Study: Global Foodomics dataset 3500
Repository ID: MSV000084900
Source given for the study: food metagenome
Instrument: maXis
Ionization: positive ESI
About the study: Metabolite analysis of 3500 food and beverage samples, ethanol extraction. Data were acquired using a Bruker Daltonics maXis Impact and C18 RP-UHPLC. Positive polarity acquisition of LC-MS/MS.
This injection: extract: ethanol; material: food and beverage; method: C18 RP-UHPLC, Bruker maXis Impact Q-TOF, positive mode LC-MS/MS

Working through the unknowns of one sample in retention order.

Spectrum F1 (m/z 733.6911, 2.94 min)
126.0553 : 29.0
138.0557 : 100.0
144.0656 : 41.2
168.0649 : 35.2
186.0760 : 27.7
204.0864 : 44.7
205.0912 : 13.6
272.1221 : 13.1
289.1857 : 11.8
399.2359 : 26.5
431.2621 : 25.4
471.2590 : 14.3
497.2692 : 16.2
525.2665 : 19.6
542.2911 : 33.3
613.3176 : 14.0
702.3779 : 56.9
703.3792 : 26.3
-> Low-mass fragments fit 144.0656 C6H10NO3+, 138.0557 C7H8NO2+. No confident formula. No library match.

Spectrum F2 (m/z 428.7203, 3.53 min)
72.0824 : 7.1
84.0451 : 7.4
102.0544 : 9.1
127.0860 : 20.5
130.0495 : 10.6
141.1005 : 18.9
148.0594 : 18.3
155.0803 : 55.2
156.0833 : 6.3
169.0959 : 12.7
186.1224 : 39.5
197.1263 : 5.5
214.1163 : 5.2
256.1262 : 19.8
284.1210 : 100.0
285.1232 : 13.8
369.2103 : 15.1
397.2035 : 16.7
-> Low-mass fragments fit 130.0495 C5H8NO3+, 102.0544 C4H8NO2+, 84.0451 C4H6NO+. No confident formula. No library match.

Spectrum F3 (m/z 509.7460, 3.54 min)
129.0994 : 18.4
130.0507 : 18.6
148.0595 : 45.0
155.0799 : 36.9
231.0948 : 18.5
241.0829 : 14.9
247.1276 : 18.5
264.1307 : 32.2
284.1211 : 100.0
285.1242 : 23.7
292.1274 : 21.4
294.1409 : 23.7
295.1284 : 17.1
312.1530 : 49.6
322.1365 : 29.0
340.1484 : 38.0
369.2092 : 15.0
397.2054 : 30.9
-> Low-mass fragments fit 130.0507 C5H8NO3+. No confident formula. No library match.

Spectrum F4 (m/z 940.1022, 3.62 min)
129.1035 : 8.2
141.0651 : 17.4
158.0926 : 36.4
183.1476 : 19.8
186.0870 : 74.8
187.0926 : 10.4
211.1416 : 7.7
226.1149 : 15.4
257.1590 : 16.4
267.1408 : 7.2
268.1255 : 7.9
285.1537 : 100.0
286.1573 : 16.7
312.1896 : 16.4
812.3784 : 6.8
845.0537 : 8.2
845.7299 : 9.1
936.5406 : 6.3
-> Low-mass fragments fit 158.0926 C6H12N3O2+, 129.1035 C6H13N2O+. No confident formula. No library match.

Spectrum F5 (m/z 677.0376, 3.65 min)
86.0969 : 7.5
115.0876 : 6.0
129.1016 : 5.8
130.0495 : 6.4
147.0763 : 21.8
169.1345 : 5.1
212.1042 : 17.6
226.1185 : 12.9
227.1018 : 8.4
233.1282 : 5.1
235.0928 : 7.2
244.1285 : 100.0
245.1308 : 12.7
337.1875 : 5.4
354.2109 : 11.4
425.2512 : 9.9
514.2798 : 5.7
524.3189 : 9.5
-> Low-mass fragments fit 169.1345 C9H17N2O+, 147.0763 C5H11N2O3+, 115.0876 C5H11N2O+, 86.0969 C5H12N+. No confident formula. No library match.

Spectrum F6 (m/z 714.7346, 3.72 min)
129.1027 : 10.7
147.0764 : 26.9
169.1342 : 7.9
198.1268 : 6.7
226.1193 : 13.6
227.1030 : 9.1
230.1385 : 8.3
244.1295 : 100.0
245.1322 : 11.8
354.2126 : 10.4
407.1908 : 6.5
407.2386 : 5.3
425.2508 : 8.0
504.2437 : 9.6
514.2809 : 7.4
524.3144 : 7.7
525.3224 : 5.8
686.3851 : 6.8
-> Low-mass fragments fit 147.0764 C5H11N2O3+. No confident formula. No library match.

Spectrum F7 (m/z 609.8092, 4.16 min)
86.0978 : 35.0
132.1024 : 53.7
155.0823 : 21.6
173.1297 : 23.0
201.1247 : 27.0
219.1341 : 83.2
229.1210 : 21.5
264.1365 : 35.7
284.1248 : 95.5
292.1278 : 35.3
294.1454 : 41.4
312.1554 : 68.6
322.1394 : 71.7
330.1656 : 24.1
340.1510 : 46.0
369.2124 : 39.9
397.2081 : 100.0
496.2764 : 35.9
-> No confident formula. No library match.

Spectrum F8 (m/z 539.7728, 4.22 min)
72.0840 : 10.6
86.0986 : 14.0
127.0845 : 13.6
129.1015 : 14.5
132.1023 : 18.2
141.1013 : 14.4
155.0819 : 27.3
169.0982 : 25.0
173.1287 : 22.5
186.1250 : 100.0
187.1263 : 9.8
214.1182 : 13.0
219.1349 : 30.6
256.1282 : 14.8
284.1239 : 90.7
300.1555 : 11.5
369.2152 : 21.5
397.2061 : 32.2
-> No confident formula. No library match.
